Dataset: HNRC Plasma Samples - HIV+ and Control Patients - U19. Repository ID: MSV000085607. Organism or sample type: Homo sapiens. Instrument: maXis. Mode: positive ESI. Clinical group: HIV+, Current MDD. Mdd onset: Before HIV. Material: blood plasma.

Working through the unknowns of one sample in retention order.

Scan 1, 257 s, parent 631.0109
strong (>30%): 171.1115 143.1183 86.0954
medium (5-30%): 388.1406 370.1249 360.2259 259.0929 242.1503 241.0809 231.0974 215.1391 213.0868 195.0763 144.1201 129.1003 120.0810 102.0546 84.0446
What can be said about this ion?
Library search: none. Formula: undetermined. Fragments with one fitting formula: 143.1183 C7H15N2O+, 120.0810 C8H10N+, 102.0546 C4H8NO2+, 84.0446 C4H6NO+.

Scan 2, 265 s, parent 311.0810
strong (>30%): 156.0767 [C6H10N3O2+ (*Nc1cc(OC)nc(OC)n1)] 156.0113 [C6H6NO2S+ (*S(=O)(=O)c1ccc(N)cc1)] 108.0442 [C6H6NO+]
medium (5-30%): 311.0811 [C12H15N4O4S+ precursor] 245.1034 [C12H13N4O2+] 218.0225 [C6H8N3O4S+ (*S(=O)(=O)Nc1cc(OC)nc(OC)n1)] 173.0581 157.0792 155.0690 154.0612 [C6H8N3O2+ (*Nc1cc(OC)nc(OC)n1)] 92.0500 [C6H6N+ (*c1ccc(N)cc1)]
weak (<5%): 230.0795 141.0530 127.0503 [C5H7N2O2+]
Identity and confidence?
Likely Sulfadimethoxine, COc1cc(NS(=O)(=O)c2ccc(N)cc2)nc(OC)n1 (C12H14N4O4S, [M+H]+). Likely class: Benzene and substituted derivatives. Confidence 0.79.
Structure candidates for C12H14N4O4S [M+H]+, most likely first: Sulfadimethoxine, COc1cc(NS(=O)(=O)c2ccc(N)cc2)nc(OC)n1, p=0.79 | sulphamoprine, COc1cc(OC)nc(NS(=O)(=O)c2ccc(N)cc2)n1, p=0.09 | Sulfadoxine, COc1ncnc(NS(=O)(=O)c2ccc(N)cc2)c1OC, p=0.05 | not listed, p=0.07

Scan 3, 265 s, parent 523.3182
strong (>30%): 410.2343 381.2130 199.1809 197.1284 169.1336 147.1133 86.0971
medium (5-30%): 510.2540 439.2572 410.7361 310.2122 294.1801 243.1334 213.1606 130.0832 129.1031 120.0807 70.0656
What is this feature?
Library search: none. Formula: undetermined. Fragments with one fitting formula: 169.1336 C9H17N2O+, 120.0807 C8H10N+, 70.0656 C4H8N+. Often a marker: 120.0807 (phenylalanine immonium), 70.0656 (proline immonium); isomers are possible.

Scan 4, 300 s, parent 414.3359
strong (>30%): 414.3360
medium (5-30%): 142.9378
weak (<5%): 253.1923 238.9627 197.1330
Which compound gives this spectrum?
Best ion formula, uncertain: C27H44NO2+.

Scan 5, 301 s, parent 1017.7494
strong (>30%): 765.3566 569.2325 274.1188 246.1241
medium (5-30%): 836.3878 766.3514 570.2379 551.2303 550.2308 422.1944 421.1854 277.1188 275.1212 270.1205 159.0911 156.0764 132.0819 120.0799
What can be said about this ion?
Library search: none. Formula: undetermined. Fragments with one fitting formula: 159.0911 C10H11N2+, 156.0764 C6H10N3O2+, 120.0799 C8H10N+.

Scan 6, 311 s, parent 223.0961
strong (>30%): 181.0864 [C10H13O3+] 163.0748 [C10H11O2+] 139.0384 [C7H7O3+]
medium (5-30%): 182.0890 164.0789 153.0522 152.0439 135.0431 [C8H7O2+] 121.0290 [C7H5O2+] 93.0707 [C7H9+]
weak (<5%): 140.0436 135.0837 111.0421 93.0325 [C6H5O+] 84.9591 71.0487 [C4H7O+]
What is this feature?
Ion formula C12H15O4+; adduct and structure open. Likely class: Fatty Acyls. Confidence 1.00.
Structure candidates for C12H16O5 [M+H-H2O]+, most likely first: CMPF, CCCc1oc(CCC(=O)O)c(C(=O)O)c1C, p=0.30 | not listed, p=0.70

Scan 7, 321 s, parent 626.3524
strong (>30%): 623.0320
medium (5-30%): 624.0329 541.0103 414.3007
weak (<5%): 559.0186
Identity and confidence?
Ion formula C32H52NO11+; adduct and structure open. Much of the strong signal is not assigned to this ion.

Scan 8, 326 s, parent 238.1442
strong (>30%): 178.1228 [C11H16NO+]
medium (5-30%): 180.1297 179.1250 148.0745 [C9H10NO+] 137.0953 [C9H13O+] 136.1109 121.0896 119.0841 109.0631
weak (<5%): 201.9267 163.0955 84.9594
What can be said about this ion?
C13H20NO3+; most likely C13H19NO3 as [M+H]+. No structure assigned. This scan alone may not settle the call. Confidence 0.82.

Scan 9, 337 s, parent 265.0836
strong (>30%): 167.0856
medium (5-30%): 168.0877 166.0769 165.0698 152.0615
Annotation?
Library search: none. Formula candidates: C15H14NaO3+ (74% of fragment height).

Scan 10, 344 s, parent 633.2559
strong (>30%): 633.2546 [C33H37N4O9+ precursor] 299.1393 [C17H19N2O3+]
medium (5-30%): 429.1653 [C22H25N2O7+] 428.1527 427.1530 [C27H23O5+] 328.1388 [C15H22NO7+] 327.1355 [C21H17N3O+•] 317.1154 315.1305 [C12H19N4O6+] 301.1179 [C16H17N2O4+] 300.1437 286.1311 255.1127 [C15H15N2O2+] 205.0970 [C11H13N2O2+] 190.0881
weak (<5%): 411.1467 369.1449 [C20H21N2O5+] 273.1215
Identity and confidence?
Best ion formula, uncertain: C33H37N4O9+. Confidence 0.66.

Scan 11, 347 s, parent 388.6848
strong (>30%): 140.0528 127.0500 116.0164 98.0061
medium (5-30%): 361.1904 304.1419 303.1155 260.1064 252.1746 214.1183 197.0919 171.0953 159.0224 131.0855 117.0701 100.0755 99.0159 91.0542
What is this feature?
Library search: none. Formula: undetermined. Fragments with one fitting formula: 131.0855 C10H11+, 127.0500 C5H7N2O2+, 117.0701 C9H9+, 100.0755 C5H10NO+, 91.0542 C7H7+. Often a marker: 91.0542 (benzyl or tropylium); isomers are possible.

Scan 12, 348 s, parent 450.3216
strong (>30%): 415.3034 414.2990 [C26H40NO3+] 339.2682 [C24H35O+] 321.2559 [C24H33+] 201.1642 [C15H21+] 177.1292
medium (5-30%): 340.2727 229.1599 215.1797 [C16H23+] 189.1614 175.1489 161.1342 158.0818 [C7H12NO3+ (*C(C)CCC(=O)NCC(=O)O)] 135.1162 [C10H15+] 133.1008 [C10H13+] 121.1011 [C9H13+] 119.0860 [C9H11+] 95.0852 [C7H11+]
Annotation?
Likely Glycoursodeoxycholic acid, CC(CCC(=O)NCC(=O)O)C1CCC2C3C(O)CC4CC(O)CCC4(C)C3CCC12C (C26H43NO5, [M+H]+). Likely class: Steroids and steroid derivatives. Confidence 0.82.
Structure candidates for C26H43NO5 [M+H]+, most likely first: Glycoursodeoxycholic acid, CC(CCC(=O)NCC(=O)O)C1CCC2C3C(O)CC4CC(O)CCC4(C)C3CCC12C, p=0.82 | glycodeoxycholic acid, CC(CCC(=O)NCC(=O)O)C1CCC2C3CCC4CC(O)CCC4(C)C3CC(O)C12C, p=0.03 | not listed, p=0.15

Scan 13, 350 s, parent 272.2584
strong (>30%): 254.2483 [C16H32NO+]
medium (5-30%): 272.2571 [C16H34NO2+ precursor] 256.2635 255.2519 106.0858 [C4H12NO2+] 100.0767 86.0577
weak (<5%): 102.0944
What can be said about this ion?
C16H34NO2+; most likely C16H33NO2 as [M+H]+. No structure assigned. Confidence 0.80.
Structure candidates for C16H33NO2 [M+H]+, most likely first: CCCCCCCCCCCCN1CCOC(O)C1 (in silico), p=0.11 | not listed, p=0.89

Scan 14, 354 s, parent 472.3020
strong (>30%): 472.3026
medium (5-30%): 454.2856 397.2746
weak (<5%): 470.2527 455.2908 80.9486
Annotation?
Likely glycodeoxycholic acid, CC(CCC(=O)NCC(=O)O)C1CCC2C3CCC4CC(O)CCC4(C)C3CC(O)C12C or a close isomer (C26H43NO5, [M+Na]+).

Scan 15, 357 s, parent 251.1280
strong (>30%): 209.1171 [C12H17O3+] 153.0549 [C8H9O3+] 139.0385 [C7H7O3+] 135.0431 [C8H7O2+]
medium (5-30%): 210.1201 136.0455 121.0292 [C7H5O2+]
weak (<5%): 140.0417
Identity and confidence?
C14H19O4+; most likely C14H18O4 as [M+H]+. No structure assigned. Confidence 0.79.

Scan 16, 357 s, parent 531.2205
strong (>30%): 531.2186 [C26H36NaO10+ precursor] 355.1868 [C20H28NaO4+] 309.1823 [C19H26NaO2+]
medium (5-30%): 485.2174 356.1964 310.1840 199.0228 [C8H7O6+] 191.1132 123.0807 [C8H11O+]
What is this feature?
C26H36NaO10+; most likely C26H36O10 as [M+Na]+. No structure assigned. Confidence 0.90.

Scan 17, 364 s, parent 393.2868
strong (>30%): 376.2599 [C21H34N3O3+]
medium (5-30%): 377.2630 302.1867 [C19H26O3+•] 293.1880 292.2029 209.1276 [C11H17N2O2+]
Which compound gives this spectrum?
[M+NH4]+ of C21H33N3O3; best candidate, uncertain: CC(C)(C)C(=O)Nc1cc(NC(=O)C(C)(C)C)cc(NC(=O)C(C)(C)C)c1. Likely class: Benzene and substituted derivatives. Confidence 0.67.
Structure candidates for C21H33N3O3 [M+NH4]+, most likely first: CC(C)(C)C(=O)Nc1cc(NC(=O)C(C)(C)C)cc(NC(=O)C(C)(C)C)c1, p=0.67 | N-[3,5-bis(2-methylbutanoylamino)phenyl]-2-methylbutanamide, CCC(C)C(=O)Nc1cc(NC(=O)C(C)CC)cc(NC(=O)C(C)CC)c1, p=0.05 | not listed, p=0.28

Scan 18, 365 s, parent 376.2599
strong (>30%): 376.2597 [C21H34N3O3+ precursor] 302.1871
medium (5-30%): 303.1899 293.1874 [C19H23N3+•] 292.2019 [C16H26N3O2+ (*Nc1cc(NC(=O)C(C)(C)C)cc(NC(=O)C(C)(C)C)c1)] 275.1759 [C16H23N2O2+ (*c1cc(NC(=O)C(C)(C)C)cc(NC(=O)C(C)(C)C)c1)] 218.1284 [C12H16N3O+] 209.1284 [C11H17N2O2+]
weak (<5%): 358.2498 [C21H32N3O2+] 294.1894 276.1799 219.1142 210.1274 208.1452 [C13H20O2+•] 126.0554 [C6H8NO2+] 125.0713 [C6H9N2O+]
Annotation?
Likely CC(C)(C)C(=O)Nc1cc(NC(=O)C(C)(C)C)cc(NC(=O)C(C)(C)C)c1 (C21H33N3O3, [M+H]+). Likely class: Benzene and substituted derivatives. Confidence 0.71.
Structure candidates for C21H33N3O3 [M+H]+, most likely first: CC(C)(C)C(=O)Nc1cc(NC(=O)C(C)(C)C)cc(NC(=O)C(C)(C)C)c1, p=0.71 | not listed, p=0.29

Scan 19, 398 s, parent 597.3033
strong (>30%): 337.2726 [C21H37O3+]
medium (5-30%): 339.2813 338.2783 264.2391 263.2370 [C18H31O+] 261.0361 [C6H14O9P+] 173.0184 155.0119 98.9835 [H4O4P+]
weak (<5%): 165.1669 137.1325 [C10H17+] 107.0856 [C8H11+]
What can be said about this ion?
Tentatively the lipid LPI 18:2 (C27H49O12P, [M+H]+). Confidence 0.66.

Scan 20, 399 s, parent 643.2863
strong (>30%): 643.2858 [C29H49NaO12P+ precursor] 463.2242 283.0210
medium (5-30%): 481.2290 464.2220 401.2682 [C25H37O4+] 362.2745 361.2754 357.0590 [C11H18O11P+] 337.2786 265.0079 [C6H11NaO8P+] 203.0545 [C8H11O6+] 195.0007 176.9912 [C3H7NaO5P+]
weak (<5%): 625.2703 461.2120 385.2769 155.0069
Which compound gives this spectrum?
Tentatively the lipid LPI 20:4 (C29H49O12P, [M+Na]+). Confidence 0.56.

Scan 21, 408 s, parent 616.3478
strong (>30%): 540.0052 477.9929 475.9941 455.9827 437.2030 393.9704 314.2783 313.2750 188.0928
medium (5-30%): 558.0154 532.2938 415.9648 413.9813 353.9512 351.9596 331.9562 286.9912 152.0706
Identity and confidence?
C27H55NO12P+; most likely C27H54NO12P as [M+H]+. No structure assigned. Much of the strong signal is not assigned to this ion.

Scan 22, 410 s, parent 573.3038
strong (>30%): 313.2743 [C19H37O3+]
medium (5-30%): 314.2765 155.0103 [C3H8O5P+]
weak (<5%): 173.0216 [C3H10O6P+]
What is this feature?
Probably LPI 16:0, C25H49O12P, as [M+H]+. Confidence 0.90.

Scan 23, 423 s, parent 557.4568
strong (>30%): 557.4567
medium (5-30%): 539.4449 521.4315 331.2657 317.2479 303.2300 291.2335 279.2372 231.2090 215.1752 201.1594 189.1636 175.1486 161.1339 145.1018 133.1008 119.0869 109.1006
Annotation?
Ion formula C36H61O4+; adduct and structure open.

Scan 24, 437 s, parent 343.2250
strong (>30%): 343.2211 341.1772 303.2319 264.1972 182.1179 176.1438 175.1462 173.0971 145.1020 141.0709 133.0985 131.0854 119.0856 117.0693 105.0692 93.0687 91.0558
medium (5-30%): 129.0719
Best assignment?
Best ion formula, uncertain: C20H32NaO3+. This scan alone may not settle the call.

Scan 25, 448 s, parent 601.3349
strong (>30%): 341.3052 [C21H41O3+]
medium (5-30%): 342.3087 155.0109 [C3H8O5P+]
weak (<5%): 98.9846 [H4O4P+]
Annotation?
Probably LPI 18:0, C27H53O12P, as [M+H]+. Confidence 0.78.
